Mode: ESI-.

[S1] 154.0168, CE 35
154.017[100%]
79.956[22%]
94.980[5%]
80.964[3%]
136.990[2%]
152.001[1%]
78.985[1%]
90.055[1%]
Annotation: Likely inorganic or metal-containing ion. Retention time: 10.2 min.

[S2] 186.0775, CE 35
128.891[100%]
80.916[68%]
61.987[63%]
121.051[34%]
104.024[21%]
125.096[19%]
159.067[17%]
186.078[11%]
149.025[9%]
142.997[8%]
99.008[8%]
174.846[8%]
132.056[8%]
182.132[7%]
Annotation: Composition C9H8N5-; not identified further. A better scan would help confirm this. Some main peaks are unassigned, so the spectrum may be mixed. Retention time: 10.2 min.

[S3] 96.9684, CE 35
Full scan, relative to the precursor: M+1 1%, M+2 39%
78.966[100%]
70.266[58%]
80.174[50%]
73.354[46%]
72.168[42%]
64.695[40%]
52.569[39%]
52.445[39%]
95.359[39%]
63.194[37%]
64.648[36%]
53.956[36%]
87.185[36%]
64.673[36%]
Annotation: Likely inorganic or metal-containing ion. A better scan would help confirm this. Retention time: 10.3 min.

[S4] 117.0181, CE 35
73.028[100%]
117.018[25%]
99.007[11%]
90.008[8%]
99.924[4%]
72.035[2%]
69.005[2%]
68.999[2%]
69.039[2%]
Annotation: Losses from the precursor: H2O to 99.007, CO2 to 73.028. Formula: undetermined. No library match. Retention time: 10.3 min.

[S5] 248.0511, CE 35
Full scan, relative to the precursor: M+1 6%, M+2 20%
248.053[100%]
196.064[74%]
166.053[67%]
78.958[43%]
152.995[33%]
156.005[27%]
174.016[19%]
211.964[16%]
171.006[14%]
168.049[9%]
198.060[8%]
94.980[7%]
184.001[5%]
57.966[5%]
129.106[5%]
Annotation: Likely inorganic or metal-containing ion. A better scan would help confirm this. Retention time: 10.4 min.

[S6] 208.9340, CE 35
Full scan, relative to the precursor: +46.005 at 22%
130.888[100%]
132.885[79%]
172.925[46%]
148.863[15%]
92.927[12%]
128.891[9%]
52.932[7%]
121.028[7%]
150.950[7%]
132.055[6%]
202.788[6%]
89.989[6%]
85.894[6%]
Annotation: Likely inorganic or metal-containing ion. Retention time: 10.4 min.

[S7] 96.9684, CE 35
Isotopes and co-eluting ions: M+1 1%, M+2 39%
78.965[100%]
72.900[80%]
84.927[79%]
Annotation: Likely inorganic or metal-containing ion. A better scan would help confirm this. Retention time: 10.5 min.

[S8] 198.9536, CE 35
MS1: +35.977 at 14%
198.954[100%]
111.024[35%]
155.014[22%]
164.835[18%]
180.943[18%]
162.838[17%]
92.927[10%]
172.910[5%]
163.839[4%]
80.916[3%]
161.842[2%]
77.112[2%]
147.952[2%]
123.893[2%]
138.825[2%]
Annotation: Likely inorganic or metal-containing ion. Retention time: 10.5 min.

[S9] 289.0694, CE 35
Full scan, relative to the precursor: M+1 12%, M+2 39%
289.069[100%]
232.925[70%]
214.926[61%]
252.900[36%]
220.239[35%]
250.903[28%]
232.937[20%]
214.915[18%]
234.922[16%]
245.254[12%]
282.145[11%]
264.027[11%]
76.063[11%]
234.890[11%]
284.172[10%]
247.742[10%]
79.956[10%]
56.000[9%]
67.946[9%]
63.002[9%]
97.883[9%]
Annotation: Likely inorganic or metal-containing ion. A better scan would help confirm this. Retention time: 10.5 min.

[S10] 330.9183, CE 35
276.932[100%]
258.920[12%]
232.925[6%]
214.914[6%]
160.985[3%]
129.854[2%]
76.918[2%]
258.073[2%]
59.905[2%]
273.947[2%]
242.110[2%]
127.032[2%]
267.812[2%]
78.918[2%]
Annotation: Likely inorganic or metal-containing ion. Retention time: 10.5 min.

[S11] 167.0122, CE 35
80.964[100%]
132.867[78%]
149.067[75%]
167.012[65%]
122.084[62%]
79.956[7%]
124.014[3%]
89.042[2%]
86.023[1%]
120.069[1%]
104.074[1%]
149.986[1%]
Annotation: Likely inorganic or metal-containing ion. The spectrum may be mixed. Retention time: 10.6 min.

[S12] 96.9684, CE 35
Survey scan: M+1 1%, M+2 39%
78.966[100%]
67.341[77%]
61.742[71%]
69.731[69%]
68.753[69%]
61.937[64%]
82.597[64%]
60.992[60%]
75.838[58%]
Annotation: Likely inorganic or metal-containing ion. A better scan would help confirm this. Retention time: 10.7 min.

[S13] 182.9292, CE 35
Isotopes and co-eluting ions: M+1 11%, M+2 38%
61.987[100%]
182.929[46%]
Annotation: Likely inorganic or metal-containing ion. A better scan would help confirm this. Retention time: 10.7 min.

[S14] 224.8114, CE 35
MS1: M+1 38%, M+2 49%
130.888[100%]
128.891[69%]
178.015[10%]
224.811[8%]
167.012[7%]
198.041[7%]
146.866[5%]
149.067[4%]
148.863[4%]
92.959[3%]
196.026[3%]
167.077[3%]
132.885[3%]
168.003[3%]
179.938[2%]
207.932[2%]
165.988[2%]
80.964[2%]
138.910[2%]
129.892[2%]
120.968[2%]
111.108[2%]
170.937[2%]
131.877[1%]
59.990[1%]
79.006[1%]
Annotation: Likely inorganic or metal-containing ion. Retention time: 10.7 min.

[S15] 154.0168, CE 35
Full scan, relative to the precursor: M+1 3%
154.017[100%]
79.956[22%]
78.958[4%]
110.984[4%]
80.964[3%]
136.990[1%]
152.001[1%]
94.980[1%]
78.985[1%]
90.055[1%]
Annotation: Likely inorganic or metal-containing ion. Retention time: 10.8 min.

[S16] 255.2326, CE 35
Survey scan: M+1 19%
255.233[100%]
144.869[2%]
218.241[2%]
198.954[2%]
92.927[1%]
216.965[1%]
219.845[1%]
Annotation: Tentative composition C16H31O2-. Retention time: 10.9 min.

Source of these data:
Mass spectrometer: Q Exactive
Study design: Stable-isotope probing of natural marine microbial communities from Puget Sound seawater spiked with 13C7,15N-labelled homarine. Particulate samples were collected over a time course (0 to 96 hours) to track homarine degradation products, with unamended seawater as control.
Dose: 90 nM
Material: marine particulate matter on filter
Time: 24 hours
Setting: Puget Sound seawater, 8 m depth, summer
Treatment: 13C7,15N-labelled homarine
Latitude and longitude as deposited: 48.15 N, 123.01 W
Method: HILIC negative mode DDA
Dataset: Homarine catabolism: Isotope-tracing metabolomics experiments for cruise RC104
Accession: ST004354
